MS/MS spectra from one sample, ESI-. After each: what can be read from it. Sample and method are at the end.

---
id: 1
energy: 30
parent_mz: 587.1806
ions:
  59.0136: 1  # C2H3O2-
  85.0292: 1  # C4H5O2-
  89.0236: 7  # C3H5O3-
  113.0216: 2
  129.0174: 1  # C5H5O4-
  131.0349: 4  # C5H7O4-
  147.0291: 1  # C5H7O5-
  149.0463: 7  # C5H9O5-
  193.0724: 1  # C7H13O6-
  205.0731: 1  # C8H13O6-
  323.0993: 3  # C12H19O10-
  393.1061: 3  # C15H21O12- loss of C7H14O6
  411.1167: 2  # C15H23O13- loss of C7H12O5
  437.1103: 1
  437.1320: 3  # C17H25O13- loss of C5H10O5
  455.1365: 3  # C17H27O14- loss of C5H8O4
  587.1811: 100  # precursor
Result: C22H35O18-; most likely C22H36O18 as [M-H]-. No structure assigned. Likely class: Organooxygen compounds. Estimated probability 0.85. Retention 331 s.

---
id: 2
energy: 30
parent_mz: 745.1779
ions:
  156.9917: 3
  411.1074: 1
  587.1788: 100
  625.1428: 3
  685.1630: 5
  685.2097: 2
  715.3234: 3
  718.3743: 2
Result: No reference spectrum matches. Ranked ion formulas (unconfirmed): C24H42O24P- (score 0.74, explains 85%). Top candidate: [M-H]- of C24H43O24P. Retention 331 s.

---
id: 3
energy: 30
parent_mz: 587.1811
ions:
  59.0126: 2  # C2H3O2-
  71.0128: 1  # C3H3O2-
  89.0228: 9  # C3H5O3-
  111.0054: 2
  113.0259: 3  # C5H5O3-
  119.0347: 1  # C4H7O4-
  129.0183: 2  # C5H5O4-
  131.0330: 5  # C5H7O4-
  147.0254: 1
  149.0456: 7  # C5H9O5-
  193.0702: 1  # C7H13O6-
  205.0701: 1  # C8H13O6-
  323.0905: 4
  393.0816: 1
  393.1045: 5  # C15H21O12- loss of C7H14O6
  411.1025: 3  # C11H23O16- loss of C11H12O2
  437.1285: 7  # C17H25O13- loss of C5H10O5
  455.1382: 5  # C17H27O14- loss of C5H8O4
  585.3271: 1
  587.1803: 100  # precursor
Result: C22H35O18-; most likely C22H36O18 as [M-H]-. No structure assigned. Likely class: Organooxygen compounds. Estimated probability 0.85. Retention 331 s.

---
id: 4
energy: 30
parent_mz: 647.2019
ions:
  89.0230: 1
  149.0435: 2
  437.1205: 2
  455.1373: 1
  587.1807: 100  # C22H35O18- loss of C2H4O2
Result: C24H39O20-; most likely C22H36O18 as [M+CH3COO]-. No structure assigned. Likely class: Organooxygen compounds. Another ion of the same compound would help confirm this. Estimated probability 0.73. Retention 331 s.

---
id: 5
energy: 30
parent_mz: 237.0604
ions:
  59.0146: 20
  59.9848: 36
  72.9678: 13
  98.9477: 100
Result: Best ion formula, uncertain: C8H13O8-. Another ion of the same compound would help confirm this. Much of the strong signal is not assigned to this ion. The spectrum may be mixed. Retention 332 s.

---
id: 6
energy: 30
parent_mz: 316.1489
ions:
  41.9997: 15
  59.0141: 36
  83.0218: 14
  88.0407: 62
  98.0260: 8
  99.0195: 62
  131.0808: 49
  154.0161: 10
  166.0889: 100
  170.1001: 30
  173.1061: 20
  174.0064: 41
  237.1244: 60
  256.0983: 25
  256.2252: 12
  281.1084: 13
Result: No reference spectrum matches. No formula scored well. By mass alone: 131.0808 C5H11N2O2-, 98.0260 C4H4NO2-, 88.0407 C3H6NO2-, 59.0141 C2H3O2-. Retention 333 s.

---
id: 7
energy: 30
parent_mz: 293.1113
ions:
  59.0130: 18  # C2H3O2-
  72.0124: 12
  98.9479: 19
  128.0368: 32  # C5H6NO3- loss of C9H11NO2
  132.9425: 11
  147.0434: 63  # C9H7O2- loss of C5H10N2O3
  164.0699: 100  # C9H10NO2- loss of C5H7NO3
  220.1451: 14
  221.1498: 28
  236.8652: 51
Result: [M-H]- of C14H18N2O5; best candidate, uncertain: Glutamylphenylalanine, NC(CCC(=O)NC(Cc1ccccc1)C(=O)O)C(=O)O. Estimated probability 0.61. Retention 333 s.
Ranked candidates for C14H18N2O5 [M-H]-: Glutamylphenylalanine, NC(CCC(=O)NC(Cc1ccccc1)C(=O)O)C(=O)O, p=0.61 | something else, p=0.39

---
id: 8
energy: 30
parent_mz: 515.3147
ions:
  145.0941: 1
  186.1258: 1
  216.1284: 1
  384.2836: 1
  471.2620: 2  # C20H35N6O7- loss of C3H8
  471.2912: 14  # C21H39N6O6- loss of C2H4O
  485.3023: 7
  485.3368: 2
  497.3084: 2  # C23H41N6O6- loss of H2O
  515.3199: 100  # precursor
Result: Best ion formula, uncertain: C23H43N6O7-. Estimated probability 0.61. Retention 335 s.

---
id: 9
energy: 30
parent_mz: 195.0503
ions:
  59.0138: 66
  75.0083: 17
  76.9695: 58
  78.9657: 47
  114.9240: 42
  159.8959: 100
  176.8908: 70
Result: Ion formula C6H11O7-; adduct and structure open. A better scan would help confirm this. Much of the strong signal is not assigned to this ion. Retention 336 s.

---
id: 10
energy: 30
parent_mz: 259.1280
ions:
  59.0167: 17
  60.9989: 7
  72.9675: 5
  128.0333: 43  # C5H6NO3- loss of C6H13NO2
  130.0870: 100  # C6H12NO2- loss of C5H7NO3
  179.1163: 12
  197.1315: 8  # C10H17N2O2- loss of CH2O3
  241.1183: 18  # C11H17N2O4- loss of H2O
Result: Ion formula C11H19N2O5-; adduct and structure open. Likely class: Carboxylic acids and derivatives. A better scan would help confirm this. Estimated probability 0.94. Retention 338 s.

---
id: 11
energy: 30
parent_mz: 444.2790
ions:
  145.0975: 10  # C6H13N2O2-
  414.2007: 42
  414.2720: 100  # C19H36N5O5- loss of CH2O
Result: Best ion formula, uncertain: C20H38N5O6-. A better scan would help confirm this. Estimated probability 0.81. Retention 340 s.

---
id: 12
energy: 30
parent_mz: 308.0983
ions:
  41.0046: 9  # C2HO-
  55.0184: 5  # C3H3O-
  58.0281: 14  # C2H4NO-
  59.0134: 15  # C2H3O2-
  75.0094: 19  # C2H3O3-
  87.0109: 51
  100.0380: 100
  101.0240: 18  # C4H5O3-
  105.0169: 4
  112.0388: 64  # C5H6NO2- loss of C6H12O7
  119.0279: 4
  119.0409: 16
  128.0355: 75  # C5H6NO3- loss of C6H12O6
  142.0486: 21
  266.1023: 12
  278.0821: 45
  278.0932: 45
  290.0904: 24  # C11H16NO8- loss of H2O
  308.0947: 6  # precursor
Result: C11H18NO9-; most likely C11H19NO9 as [M-H]-. No structure assigned. Estimated probability 0.94. Retention 343 s.
Ranked candidates for C11H19NO9 [M-H]-: CC(=O)NC1C(OC(CO)C(=O)O)OC(CO)C(O)C1O (in silico), p=0.15 | CC(=O)N(C(CO)C(=O)O)C1OC(CO)C(O)C(O)C1O, p=0.04 | something else, p=0.81

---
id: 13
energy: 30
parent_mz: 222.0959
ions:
  57.0341: 33  # C3H5O- loss of C5H11NO5
  58.0061: 74
  59.0162: 12
  60.9944: 100  # CHO3- loss of C7H15NO3
  102.0311: 12
Result: Best ion formula, uncertain: C8H16NO6-. Another ion of the same compound would help confirm this. Estimated probability 0.66. Retention 344 s.

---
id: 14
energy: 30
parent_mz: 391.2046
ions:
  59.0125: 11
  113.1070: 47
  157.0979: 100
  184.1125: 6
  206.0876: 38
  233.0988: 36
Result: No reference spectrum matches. Ranked ion formulas (unconfirmed): C21H31N2O3S- (score 0.30, explains 100%). By mass alone: 113.1070 C6H13N2-, 59.0125 C2H3O2-. Retention 345 s.

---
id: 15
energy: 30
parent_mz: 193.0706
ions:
  44.9973: 43  # CHO2- loss of C6H12O4
  59.0132: 37  # C2H3O2- loss of C5H10O4
  73.0294: 83  # C3H5O2- loss of C4H8O4
  85.0286: 59  # C4H5O2- loss of C3H8O4
  107.0458: 100
Result: C7H13O6-; most likely C7H14O6 as [M-H]-. No structure assigned. Estimated probability 0.71. Retention 346 s.
Ranked candidates for C7H14O6 [M-H]-: 1-deoxy-d-altro-heptulose, CC(=O)C(O)C(O)C(O)C(O)CO, p=0.28 | something else, p=0.72

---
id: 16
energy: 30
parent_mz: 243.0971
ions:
  40.0192: 8  # C2H2N-
  43.0208: 3
  52.0210: 2
  59.0156: 6  # C2H3O2- loss of C8H12N2O3
  73.0296: 20  # C3H5O2- loss of C7H10N2O3
  81.0474: 23  # C4H5N2- loss of C6H10O5
  92.0466: 3
  92.0526: 5
  98.0262: 8  # C4H4NO2- loss of C6H11NO3
  107.0603: 11  # C6H7N2- loss of C4H8O5
  108.0470: 2
  109.0767: 22  # C6H9N2- loss of C4H6O5
  116.9515: 20
  119.0596: 11  # C7H7N2- loss of C3H8O5
  121.0534: 10
  122.0585: 29
  131.0604: 5  # C8H7N2- loss of C2H8O5
  137.0595: 17  # C8H9O2- loss of C2H6N2O3
  138.0383: 8
  149.0730: 100  # C8H9N2O- loss of C2H6O4
  153.0659: 18  # C7H9N2O2- loss of C3H6O3
  166.0746: 15
Result: Best ion formula, uncertain: C10H15N2O5-. Estimated probability 0.53. Retention 348 s.

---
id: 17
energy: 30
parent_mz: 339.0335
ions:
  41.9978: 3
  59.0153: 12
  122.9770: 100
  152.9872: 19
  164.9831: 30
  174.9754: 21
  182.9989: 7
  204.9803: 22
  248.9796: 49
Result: Reads as inorganic or metal-containing ion. A better scan would help confirm this. Estimated probability 0.78. Retention 350 s.

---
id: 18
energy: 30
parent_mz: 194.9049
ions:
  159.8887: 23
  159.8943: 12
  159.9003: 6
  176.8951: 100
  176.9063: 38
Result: Reads as inorganic or metal-containing ion. A better scan would help confirm this. Estimated probability 0.78. Retention 352 s.

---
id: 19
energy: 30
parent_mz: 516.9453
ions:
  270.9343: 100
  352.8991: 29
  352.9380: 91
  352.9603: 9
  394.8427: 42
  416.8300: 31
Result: Reads as inorganic or metal-containing ion. A better scan would help confirm this. Estimated probability 0.77. Retention 353 s.

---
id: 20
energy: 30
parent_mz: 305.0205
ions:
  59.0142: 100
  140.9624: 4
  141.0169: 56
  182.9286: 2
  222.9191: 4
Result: Likely salt cluster ion: C8H12O8Na3-. A better scan would help confirm this. Estimated probability 0.95. Retention 354 s.

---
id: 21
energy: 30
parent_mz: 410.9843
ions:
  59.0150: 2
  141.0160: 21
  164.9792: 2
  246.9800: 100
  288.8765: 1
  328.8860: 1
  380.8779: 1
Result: Reads as inorganic or metal-containing ion. A better scan would help confirm this. Estimated probability 0.78. Retention 354 s.

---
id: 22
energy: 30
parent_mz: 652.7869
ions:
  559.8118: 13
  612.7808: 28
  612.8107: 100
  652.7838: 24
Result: Reads as inorganic or metal-containing ion. A better scan would help confirm this. Estimated probability 0.78. Retention 354 s.

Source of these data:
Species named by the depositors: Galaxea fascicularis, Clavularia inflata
Acquired on: ABI Sciex 6600 TripleTOF
Preparation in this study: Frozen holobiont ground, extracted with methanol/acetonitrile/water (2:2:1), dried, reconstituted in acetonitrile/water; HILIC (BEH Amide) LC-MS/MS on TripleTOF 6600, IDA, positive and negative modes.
Method: HILIC, negative mode
Material: whole coral holobiont
Time: 72 h
Treatment: control (27 °C)
Data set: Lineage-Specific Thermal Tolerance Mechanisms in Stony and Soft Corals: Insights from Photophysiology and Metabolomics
